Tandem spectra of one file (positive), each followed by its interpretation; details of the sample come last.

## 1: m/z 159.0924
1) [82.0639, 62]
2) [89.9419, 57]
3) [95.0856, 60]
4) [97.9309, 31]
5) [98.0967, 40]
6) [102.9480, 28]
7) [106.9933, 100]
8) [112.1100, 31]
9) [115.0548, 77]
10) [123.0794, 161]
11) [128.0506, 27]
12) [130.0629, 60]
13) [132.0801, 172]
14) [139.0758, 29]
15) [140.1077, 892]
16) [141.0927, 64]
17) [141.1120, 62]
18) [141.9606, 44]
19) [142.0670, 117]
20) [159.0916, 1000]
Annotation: Composition C10H11N2+; not identified further. A better scan would help confirm this. Elutes at 1.4 min.

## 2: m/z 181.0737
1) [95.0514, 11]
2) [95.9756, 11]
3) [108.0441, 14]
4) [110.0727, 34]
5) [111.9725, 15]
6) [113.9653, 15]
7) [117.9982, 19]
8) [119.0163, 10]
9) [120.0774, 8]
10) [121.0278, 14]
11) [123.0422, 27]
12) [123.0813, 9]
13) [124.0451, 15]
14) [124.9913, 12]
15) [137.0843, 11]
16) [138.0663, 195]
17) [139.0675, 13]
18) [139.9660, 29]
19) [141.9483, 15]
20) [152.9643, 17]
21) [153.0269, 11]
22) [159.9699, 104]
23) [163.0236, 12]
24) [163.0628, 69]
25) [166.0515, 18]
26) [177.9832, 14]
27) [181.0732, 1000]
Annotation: Composition C10H10N2Na+; not identified further. This ion alone may not settle the call. Elutes at 1.4 min.

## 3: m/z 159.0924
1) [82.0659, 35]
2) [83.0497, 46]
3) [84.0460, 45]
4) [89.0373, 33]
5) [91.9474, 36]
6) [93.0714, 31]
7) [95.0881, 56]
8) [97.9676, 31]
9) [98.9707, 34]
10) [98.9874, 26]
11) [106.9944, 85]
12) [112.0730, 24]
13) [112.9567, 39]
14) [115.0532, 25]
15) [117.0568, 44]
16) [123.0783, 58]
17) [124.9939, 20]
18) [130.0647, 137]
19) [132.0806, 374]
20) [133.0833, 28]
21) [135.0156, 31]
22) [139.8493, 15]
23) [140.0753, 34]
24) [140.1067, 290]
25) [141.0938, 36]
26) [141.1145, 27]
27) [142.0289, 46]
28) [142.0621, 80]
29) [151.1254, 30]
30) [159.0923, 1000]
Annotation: Ion C10H11N2+, likely [M+H]+ of C10H10N2; structure open. Elutes at 1.4 min.

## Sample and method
Source: Homo sapiens
Mass spectrometer: maXis 4G
Preparation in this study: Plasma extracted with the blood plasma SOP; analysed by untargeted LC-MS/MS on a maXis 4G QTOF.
Clinical group: liver cirrhosis
Material: blood plasma
Dataset: Nobel twin study blood plasma
